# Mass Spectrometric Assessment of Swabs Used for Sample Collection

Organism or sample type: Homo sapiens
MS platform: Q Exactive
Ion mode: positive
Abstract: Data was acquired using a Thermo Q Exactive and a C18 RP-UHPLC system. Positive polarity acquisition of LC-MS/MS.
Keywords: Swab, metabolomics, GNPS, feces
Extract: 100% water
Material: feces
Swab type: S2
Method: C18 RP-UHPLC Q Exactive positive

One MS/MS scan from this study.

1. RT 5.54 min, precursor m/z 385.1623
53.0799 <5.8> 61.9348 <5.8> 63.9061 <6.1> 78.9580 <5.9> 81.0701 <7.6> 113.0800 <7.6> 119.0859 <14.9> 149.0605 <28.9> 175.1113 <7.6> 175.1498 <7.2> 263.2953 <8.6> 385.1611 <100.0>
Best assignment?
Ion formula probably C20H26NaO6+. (p = 0.76).
Assigned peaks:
- 81.0701 C6H9+
- 119.0859 C9H11+
- 149.0605 C9H9O2+
- 175.1113 C12H15O+
- 385.1611 C20H26NaO6+ precursor
